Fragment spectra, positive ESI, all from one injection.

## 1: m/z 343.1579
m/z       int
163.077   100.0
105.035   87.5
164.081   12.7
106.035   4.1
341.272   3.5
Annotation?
Tentatively Di(propylene glycol) dibenzoate, CC(COCC(C)OC(=O)c1ccccc1)OC(=O)c1ccccc1 (C20H22O5, [M+H]+). Estimated probability 0.61. RT 8.7 min.
Structure candidates for C20H22O5 [M+H]+, most likely first: 61% Di(propylene glycol) dibenzoate, CC(COCC(C)OC(=O)c1ccccc1)OC(=O)c1ccccc1; 11% 2-(2-benzoyloxypropoxy)propyl benzoate, CC(COC(=O)c1ccccc1)OCC(C)OC(=O)c1ccccc1; 10% 3-(3-benzoyloxypropoxy)propyl benzoate, O=C(OCCCOCCCOC(=O)c1ccccc1)c1ccccc1; 9% 2-(1-benzoyloxypropan-2-yloxy)propyl benzoate, CC(COC(=O)c1ccccc1)OC(C)COC(=O)c1ccccc1; 9% other
Fragment ions: 163.077 C10H11O2+; 105.035 C7H5O+

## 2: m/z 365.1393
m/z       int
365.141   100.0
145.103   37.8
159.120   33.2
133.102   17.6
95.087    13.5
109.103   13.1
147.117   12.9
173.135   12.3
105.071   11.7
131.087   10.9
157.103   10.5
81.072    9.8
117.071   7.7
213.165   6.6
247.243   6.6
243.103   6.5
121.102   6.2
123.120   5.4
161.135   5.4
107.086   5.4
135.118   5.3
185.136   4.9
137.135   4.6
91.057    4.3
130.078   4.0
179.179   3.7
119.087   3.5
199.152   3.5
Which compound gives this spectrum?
Tentatively Di(propylene glycol) dibenzoate, CC(COCC(C)OC(=O)c1ccccc1)OC(=O)c1ccccc1 (C20H22O5, [M+Na]+). This ion alone may not settle the call. Estimated probability 0.54. RT 8.8 min.
Fragment ions: 365.141 C20H22NaO5+ (precursor); 243.103 C15H15O3+; 213.165 C16H21+; 161.135 C12H17+; 157.103 C12H13+; 147.117 C11H15+; 145.103 C11H13+; 135.118 C10H15+; 133.102 C10H13+; 131.087 C10H11+; 121.102 C9H13+; 119.087 C9H11+; 117.071 C9H9+; 109.103 C8H13+; 107.086 C8H11+; 105.071 C8H9+; 95.087 C7H11+

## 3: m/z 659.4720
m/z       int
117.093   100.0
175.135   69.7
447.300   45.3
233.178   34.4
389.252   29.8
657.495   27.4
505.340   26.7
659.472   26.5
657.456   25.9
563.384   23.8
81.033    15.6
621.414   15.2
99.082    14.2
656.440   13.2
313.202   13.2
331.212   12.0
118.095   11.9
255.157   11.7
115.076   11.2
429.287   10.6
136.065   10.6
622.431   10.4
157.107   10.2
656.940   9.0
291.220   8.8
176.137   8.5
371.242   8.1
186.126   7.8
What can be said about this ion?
Fragments with one fitting formula: 117.093 C6H13O2+, 99.082 C6H11O+. RT 8.8 min.

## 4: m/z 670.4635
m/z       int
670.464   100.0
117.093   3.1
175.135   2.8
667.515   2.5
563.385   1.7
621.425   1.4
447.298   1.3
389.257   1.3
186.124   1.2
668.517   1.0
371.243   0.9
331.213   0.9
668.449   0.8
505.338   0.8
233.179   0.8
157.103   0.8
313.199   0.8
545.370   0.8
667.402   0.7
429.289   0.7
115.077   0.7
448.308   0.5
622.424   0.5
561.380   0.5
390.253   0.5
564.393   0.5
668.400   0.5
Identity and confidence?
Fragments with one fitting formula: 157.103 C12H13+, 117.093 C6H13O2+. RT 8.8 min.

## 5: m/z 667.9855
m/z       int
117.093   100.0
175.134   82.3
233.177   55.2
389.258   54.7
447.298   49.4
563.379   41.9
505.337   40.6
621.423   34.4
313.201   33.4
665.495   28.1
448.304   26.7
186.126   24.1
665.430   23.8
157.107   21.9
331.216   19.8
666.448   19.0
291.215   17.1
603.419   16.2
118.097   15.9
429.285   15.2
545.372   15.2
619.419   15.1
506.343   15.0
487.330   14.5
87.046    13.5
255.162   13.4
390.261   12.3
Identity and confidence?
Fragments with one fitting formula: 117.093 C6H13O2+, 87.046 C4H7O2+. RT 8.8 min.

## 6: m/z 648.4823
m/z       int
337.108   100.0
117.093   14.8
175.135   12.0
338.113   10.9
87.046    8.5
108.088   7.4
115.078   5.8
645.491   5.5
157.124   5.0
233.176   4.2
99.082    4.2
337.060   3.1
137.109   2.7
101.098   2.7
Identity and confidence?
Fragments with one fitting formula: 117.093 C6H13O2+, 87.046 C4H7O2+. RT 8.8 min.

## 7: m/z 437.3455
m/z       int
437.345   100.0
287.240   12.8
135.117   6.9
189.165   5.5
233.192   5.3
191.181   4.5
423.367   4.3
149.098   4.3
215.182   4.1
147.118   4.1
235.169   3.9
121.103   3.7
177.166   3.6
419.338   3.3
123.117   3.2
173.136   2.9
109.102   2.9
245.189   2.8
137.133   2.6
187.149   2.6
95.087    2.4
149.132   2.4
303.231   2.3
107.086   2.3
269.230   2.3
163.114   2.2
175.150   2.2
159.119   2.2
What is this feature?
Ion formula C30H45O2+; adduct and structure open. A better scan would help confirm this. Estimated probability 0.98. RT 9.0 min.
Structure candidates for C30H44O2 [M+H]+, most likely first: 8% CC1CCC2(C)CCC3(C)C(=CC(=O)C4C5(C)C=CC(=O)C(C)(C)C5CCC43C)C2C1C (in silico); 5% CC1(C)CCC2(C)CCC3(C)C(=CC(=O)C4C5(C)C=CC(=O)C(C)(C)C5CCC43C)C2C1 (in silico); 87% other
Fragment ions: 437.345 C30H45O2+ (precursor); 287.240 C20H31O+; 269.230 C20H29+; 235.169 C15H23O2+; 233.192 C16H25O+; 215.182 C16H23+; 191.181 C14H23+; 189.165 C14H21+; 187.149 C14H19+; 177.166 C13H21+; 175.150 C13H19+; 159.119 C12H15+; 149.132 C11H17+; 149.098 C10H13O+; 147.118 C11H15+; 137.133 C10H17+; 135.117 C10H15+; 123.117 C9H15+; 109.102 C8H13+; 107.086 C8H11+; 95.087 C7H11+

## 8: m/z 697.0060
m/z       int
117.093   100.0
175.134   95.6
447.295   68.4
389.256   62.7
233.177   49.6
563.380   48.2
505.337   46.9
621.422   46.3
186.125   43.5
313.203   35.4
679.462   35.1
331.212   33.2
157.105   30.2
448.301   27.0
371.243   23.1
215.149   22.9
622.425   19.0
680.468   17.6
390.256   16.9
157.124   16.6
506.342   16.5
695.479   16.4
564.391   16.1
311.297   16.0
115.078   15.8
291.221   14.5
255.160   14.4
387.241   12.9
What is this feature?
Fragments with one fitting formula: 157.124 C9H17O2+, 117.093 C6H13O2+. RT 9.0 min.

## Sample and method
Source: Homo sapiens
Instrument: maXis
Preparation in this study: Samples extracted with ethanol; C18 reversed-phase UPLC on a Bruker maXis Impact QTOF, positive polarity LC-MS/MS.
Material: feces
Clinical group: healthy late preterm infant
Method: C18 RP-UPLC maXis Impact positive mode
Tags: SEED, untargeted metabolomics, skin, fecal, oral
